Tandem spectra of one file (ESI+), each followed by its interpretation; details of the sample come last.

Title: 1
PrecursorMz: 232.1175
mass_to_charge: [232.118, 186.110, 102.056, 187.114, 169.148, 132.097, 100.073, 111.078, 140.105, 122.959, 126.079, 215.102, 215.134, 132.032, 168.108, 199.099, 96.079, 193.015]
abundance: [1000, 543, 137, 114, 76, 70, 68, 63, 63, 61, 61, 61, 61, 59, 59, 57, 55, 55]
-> Fragments: 102.056 C4H8NO2+, 96.079 C6H10N+. Tentative composition C10H18NO5+. RT 0.8 min.

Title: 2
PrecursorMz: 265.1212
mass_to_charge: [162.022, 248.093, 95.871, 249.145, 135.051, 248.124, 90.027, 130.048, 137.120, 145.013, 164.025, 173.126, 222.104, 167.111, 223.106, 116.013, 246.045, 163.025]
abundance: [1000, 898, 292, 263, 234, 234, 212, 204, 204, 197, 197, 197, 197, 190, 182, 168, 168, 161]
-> Losses from the precursor: NH3 to 248.093. Candidate ion formulas, none certain: C13H17N2O4+, score 0.33. RT 1.1 min.

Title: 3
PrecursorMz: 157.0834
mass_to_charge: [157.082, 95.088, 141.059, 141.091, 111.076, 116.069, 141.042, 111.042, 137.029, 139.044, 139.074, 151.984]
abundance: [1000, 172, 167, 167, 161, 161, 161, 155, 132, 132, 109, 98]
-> Losses from the precursor: H2O to 139.074, C2H6O to 111.042. Tentative composition C6H14NaO3+. This scan alone may not settle the call. RT 0.9 min.

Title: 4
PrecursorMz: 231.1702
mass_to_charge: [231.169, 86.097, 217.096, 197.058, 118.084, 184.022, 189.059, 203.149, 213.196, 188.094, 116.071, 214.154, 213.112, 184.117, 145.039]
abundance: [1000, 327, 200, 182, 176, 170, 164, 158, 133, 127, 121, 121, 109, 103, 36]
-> The ion is C11H23N2O3+. This scan alone may not settle the call. RT 1.1 min.

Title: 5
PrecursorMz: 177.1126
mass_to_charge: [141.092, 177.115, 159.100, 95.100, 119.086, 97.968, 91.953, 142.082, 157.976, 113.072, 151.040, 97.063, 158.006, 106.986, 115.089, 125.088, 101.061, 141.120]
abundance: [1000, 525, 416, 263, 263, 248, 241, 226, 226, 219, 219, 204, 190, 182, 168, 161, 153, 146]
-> Losses from the precursor: 2 H2O to 141.092. By mass alone: 101.061 C5H9O2+. Candidate ion formulas, none certain: C8H17O4+, score 0.30. RT 1.0 min.

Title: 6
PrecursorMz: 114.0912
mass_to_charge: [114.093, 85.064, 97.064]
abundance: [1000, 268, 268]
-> Losses from the precursor: NH3 to 97.064. The ion is C6H12NO+. This scan alone may not settle the call. RT 1.0 min.

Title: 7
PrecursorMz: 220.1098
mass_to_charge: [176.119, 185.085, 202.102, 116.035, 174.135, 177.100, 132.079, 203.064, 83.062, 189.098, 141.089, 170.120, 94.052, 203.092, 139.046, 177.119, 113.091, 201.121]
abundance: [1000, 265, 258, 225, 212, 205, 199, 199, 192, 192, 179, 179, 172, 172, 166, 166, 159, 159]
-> Losses from the precursor: CO2 to 176.119. By mass alone: 83.062 C4H7N2+. Candidate ion formulas, none certain: C11H14N3O2+, score 0.12. RT 0.8 min.

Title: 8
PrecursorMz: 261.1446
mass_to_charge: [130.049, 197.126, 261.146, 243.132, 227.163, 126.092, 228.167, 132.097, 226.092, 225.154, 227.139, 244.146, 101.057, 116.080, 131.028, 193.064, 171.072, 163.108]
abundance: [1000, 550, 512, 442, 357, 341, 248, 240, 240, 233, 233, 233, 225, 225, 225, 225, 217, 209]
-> The ion is C11H21N2O5+. This scan alone may not settle the call. RT 0.9 min.

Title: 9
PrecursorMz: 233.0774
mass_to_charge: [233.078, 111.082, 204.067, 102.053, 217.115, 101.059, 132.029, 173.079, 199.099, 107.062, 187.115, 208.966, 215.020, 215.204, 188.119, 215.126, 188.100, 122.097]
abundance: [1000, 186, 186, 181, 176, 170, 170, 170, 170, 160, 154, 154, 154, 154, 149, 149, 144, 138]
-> Tentative composition C11H14NaO4+. This ion alone may not settle the call. RT 1.0 min.

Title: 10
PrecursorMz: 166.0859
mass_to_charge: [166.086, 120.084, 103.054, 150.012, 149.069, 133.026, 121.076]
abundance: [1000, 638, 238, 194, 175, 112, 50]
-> The ion is C9H12NO2+. RT 0.8 min.

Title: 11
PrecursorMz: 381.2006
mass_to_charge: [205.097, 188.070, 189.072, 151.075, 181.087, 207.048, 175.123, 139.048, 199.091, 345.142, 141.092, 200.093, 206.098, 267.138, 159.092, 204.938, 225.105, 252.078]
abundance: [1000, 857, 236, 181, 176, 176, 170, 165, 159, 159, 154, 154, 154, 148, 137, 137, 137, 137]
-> Candidate ion formulas, none certain: C19H29N2O6+, score 0.13. RT 1.1 min.

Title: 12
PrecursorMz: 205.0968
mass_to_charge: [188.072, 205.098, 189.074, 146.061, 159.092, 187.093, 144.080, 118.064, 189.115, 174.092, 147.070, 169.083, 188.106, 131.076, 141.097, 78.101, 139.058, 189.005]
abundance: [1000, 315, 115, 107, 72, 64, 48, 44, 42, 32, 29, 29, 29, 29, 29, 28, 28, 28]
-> Losses from the precursor: NH3 to 188.072. [M+H]+ of C11H12N2O2, probably Tryptophan, NC(Cc1c[nH]c2ccccc12)C(=O)O. Likely class: Indoles and derivatives. This scan alone may not settle the call. RT 1.1 min.
Possible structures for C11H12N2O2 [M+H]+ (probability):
0.79 Tryptophan, NC(Cc1c[nH]c2ccccc12)C(=O)O
0.21 other

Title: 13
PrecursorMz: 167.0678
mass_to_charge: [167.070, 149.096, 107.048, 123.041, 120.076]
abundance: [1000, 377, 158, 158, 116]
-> Losses from the precursor: C2H4O2 to 107.048. Tentative composition C7H12NaO3+. RT 0.8 min.
Possible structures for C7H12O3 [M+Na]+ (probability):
0.35 Tetrahydrofurfuryl acetate, CC(=O)OCC1CCCO1
0.65 other

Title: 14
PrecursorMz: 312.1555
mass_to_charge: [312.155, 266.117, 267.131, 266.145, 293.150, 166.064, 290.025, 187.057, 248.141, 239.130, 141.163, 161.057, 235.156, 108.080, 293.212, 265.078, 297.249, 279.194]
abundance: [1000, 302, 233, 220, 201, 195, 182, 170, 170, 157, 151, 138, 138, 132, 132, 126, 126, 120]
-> Losses from the precursor: CH2O2 + H2O to 248.141. By mass alone: 141.163 C10H21+. RT 1.0 min.

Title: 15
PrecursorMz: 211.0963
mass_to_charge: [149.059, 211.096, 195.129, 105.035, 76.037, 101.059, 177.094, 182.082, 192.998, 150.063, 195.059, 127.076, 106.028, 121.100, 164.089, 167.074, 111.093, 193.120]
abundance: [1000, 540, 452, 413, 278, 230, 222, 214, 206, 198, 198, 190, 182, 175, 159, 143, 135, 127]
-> Main product ions: 149.059 C9H9O2+, 105.035 C7H5O+. [M+H]+ of C11H14O4, probably 2-(2-Hydroxyethoxy)ethyl benzoate, O=C(OCCOCCO)c1ccccc1. RT 1.0 min.

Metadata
Species: Homo sapiens
Mass spectrometer: maXis
This injection: time: Week 11; material: skin swab, armpit; method: reverse phase C18, positive ESI, Maxis Impact II; clinical group: healthy
Title: Lululemon clothes study
Tags: clothes, beauty
